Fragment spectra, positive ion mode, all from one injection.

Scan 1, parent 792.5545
79.0562[8], 81.0721[6], 83.0874[3], 85.1030[5], 86.0985[22], 91.0571[9], 93.0716[6], 95.0878[8], 105.0718[5], 117.0716[3], 125.0018[19], 184.0756[100] (C12H10NO+), 185.0784[11], 310.3133[4] (C20H40NO+), 651.5372[15] (C43H71O4+ (loss of C2H8NO4P)), 652.5409[9] (C39H75NO4P+ (loss of C6H4O4)), 653.5507[10] (C43H73O4+ (loss of C2H6NO4P)), 654.5558[4]
ID: The ion is C45H79NO8P+. Class: Glycerophospholipids. This scan alone may not settle the call. Observed at 411 s.

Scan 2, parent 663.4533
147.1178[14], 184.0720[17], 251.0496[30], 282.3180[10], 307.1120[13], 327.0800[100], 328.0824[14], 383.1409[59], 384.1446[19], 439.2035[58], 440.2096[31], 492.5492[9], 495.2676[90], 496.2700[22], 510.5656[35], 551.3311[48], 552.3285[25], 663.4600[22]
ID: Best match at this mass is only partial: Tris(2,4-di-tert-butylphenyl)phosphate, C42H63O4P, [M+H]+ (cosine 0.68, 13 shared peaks). Formula: undetermined. Fragments with one fitting formula: 147.1178 C11H15+. Observed at 425 s.

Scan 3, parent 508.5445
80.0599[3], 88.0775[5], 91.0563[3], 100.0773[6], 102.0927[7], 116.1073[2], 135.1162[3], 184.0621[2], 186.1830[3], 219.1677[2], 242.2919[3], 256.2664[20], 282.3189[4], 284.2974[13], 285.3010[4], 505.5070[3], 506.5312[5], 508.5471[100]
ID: Ion formula probably C34H70NO+. This scan alone may not settle the call. Observed at 440 s.

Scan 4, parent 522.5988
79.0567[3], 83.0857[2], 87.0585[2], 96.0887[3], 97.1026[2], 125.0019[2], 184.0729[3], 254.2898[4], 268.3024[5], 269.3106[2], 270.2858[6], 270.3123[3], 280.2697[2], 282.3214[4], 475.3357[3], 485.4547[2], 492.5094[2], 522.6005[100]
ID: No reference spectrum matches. Formula: undetermined. Fragments with one fitting formula: 97.1026 C7H13+, 83.0857 C6H11+. Observed at 468 s.

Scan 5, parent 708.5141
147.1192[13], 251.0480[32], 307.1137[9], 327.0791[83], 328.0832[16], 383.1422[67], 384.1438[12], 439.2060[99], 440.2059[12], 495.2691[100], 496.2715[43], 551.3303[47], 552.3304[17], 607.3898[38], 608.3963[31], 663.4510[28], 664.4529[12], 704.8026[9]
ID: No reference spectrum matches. Ranked ion formulas (unconfirmed): C37H75NO9P+ 0.19. Observed at 421 s.

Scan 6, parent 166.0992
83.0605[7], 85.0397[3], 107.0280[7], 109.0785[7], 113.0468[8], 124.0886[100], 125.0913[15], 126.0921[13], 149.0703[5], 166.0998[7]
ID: Ion C8H12N3O+, likely [M+H]+ of C8H11N3O; structure open. Observed at 407 s.

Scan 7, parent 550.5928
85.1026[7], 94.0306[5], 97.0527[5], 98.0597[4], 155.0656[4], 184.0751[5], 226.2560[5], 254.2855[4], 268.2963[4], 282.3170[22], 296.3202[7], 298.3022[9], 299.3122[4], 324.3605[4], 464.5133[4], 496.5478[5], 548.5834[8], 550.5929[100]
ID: Ion formula probably C37H76NO+. This scan alone may not settle the call. Observed at 443 s.

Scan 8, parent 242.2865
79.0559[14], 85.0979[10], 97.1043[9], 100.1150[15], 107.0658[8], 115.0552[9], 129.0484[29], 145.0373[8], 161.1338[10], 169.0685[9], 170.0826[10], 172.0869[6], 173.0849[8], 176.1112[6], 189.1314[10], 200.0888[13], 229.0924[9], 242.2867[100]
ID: Ion formula probably C16H36N+. This scan alone may not settle the call. Observed at 425 s.

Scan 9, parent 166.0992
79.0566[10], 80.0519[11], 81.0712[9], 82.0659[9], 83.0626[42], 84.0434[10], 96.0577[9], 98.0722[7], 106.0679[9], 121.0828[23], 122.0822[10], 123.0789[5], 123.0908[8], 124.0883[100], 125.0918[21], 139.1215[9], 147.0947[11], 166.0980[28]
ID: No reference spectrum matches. Formula: undetermined. Neutral losses: C2H2O to 124.0883. Fragments with one fitting formula: 82.0659 C5H8N+, 81.0712 C6H9+. Observed at 439 s.

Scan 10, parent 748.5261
79.0556[21] (C6H7+), 81.0713[19] (C6H9+), 83.0871[13], 86.0982[19], 91.0555[19] (C7H7+), 93.0710[23] (C7H9+), 95.0871[24], 98.9851[7] (H4O4P+), 105.0703[10] (C8H9+), 109.1025[8] (C8H13+), 119.0867[9] (C9H11+), 124.9999[13], 184.0750[100], 266.2850[8] (C18H36N+), 385.2741[8], 603.5340[9] (C39H71O4+ (loss of C4H4NO3P)), 605.5475[18], 746.8499[19]
ID: Ion formula probably C43H75NO7P+. This scan alone may not settle the call. Observed at 405 s.

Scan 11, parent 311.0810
92.0502[48] (C6H6N+), 97.1049[12], 108.0438[49] (C6H6NO+), 110.0574[13], 112.0538[13], 125.0600[23] (C7H9O2+ (loss of C5H6N4O2S)), 126.0680[11], 135.0827[15], 136.0747[11], 139.0744[11], 141.0531[38], 144.0721[16], 156.0769[100] (C6H10N3O2+ (loss of C6H5NO2S)), 175.0988[13] (C9H11N4+ (loss of C3H4O4S)), 188.1010[17], 236.0166[17], 309.2998[13], 311.0852[35]
ID: Likely Sulfadimethoxine, COc1cc(NS(=O)(=O)c2ccc(N)cc2)nc(OC)n1 (C12H14N4O4S, [M+H]+). Observed at 426 s.
Possible structures for C12H14N4O4S [M+H]+ (probability): Sulfadimethoxine, COc1cc(NS(=O)(=O)c2ccc(N)cc2)nc(OC)n1: 0.85 | sulphamoprine, COc1cc(OC)nc(NS(=O)(=O)c2ccc(N)cc2)n1: 0.07 | Sulfadoxine, COc1ncnc(NS(=O)(=O)c2ccc(N)cc2)c1OC: 0.06 | not listed: 0.02

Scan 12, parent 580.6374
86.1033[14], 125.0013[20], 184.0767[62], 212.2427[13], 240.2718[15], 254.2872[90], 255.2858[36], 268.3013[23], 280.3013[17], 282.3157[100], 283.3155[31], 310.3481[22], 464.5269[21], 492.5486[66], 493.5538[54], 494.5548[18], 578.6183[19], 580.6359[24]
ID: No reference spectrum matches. Formula: undetermined. Observed at 465 s.

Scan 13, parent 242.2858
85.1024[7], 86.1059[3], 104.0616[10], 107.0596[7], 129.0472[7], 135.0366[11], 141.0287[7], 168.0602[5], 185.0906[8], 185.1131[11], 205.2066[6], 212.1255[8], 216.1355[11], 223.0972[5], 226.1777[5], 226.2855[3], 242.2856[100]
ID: The ion is C16H36N+. This scan alone may not settle the call. Observed at 465 s.

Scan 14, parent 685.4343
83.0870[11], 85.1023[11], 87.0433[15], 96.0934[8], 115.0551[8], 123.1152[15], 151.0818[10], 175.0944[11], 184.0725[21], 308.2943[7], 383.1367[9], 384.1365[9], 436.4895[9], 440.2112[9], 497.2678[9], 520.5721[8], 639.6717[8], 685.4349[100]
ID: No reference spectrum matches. Formula: undetermined. Fragments with one fitting formula: 115.0551 C9H7+, 87.0433 C4H7O2+, 85.1023 C6H13+. Observed at 426 s.

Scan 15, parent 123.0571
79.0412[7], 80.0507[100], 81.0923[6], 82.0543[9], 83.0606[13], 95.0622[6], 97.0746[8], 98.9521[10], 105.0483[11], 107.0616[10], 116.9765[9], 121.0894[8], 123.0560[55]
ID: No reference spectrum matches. Formula: undetermined. Neutral losses: HNCO to 80.0507. Fragments with one fitting formula: 83.0606 C4H7N2+, 80.0507 C5H6N+. Observed at 428 s.

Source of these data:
Mass spectrometer: maXis
Study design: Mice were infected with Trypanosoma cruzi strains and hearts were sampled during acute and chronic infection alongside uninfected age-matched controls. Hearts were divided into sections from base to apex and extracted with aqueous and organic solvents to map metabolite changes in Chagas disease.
Run type: blank
Title: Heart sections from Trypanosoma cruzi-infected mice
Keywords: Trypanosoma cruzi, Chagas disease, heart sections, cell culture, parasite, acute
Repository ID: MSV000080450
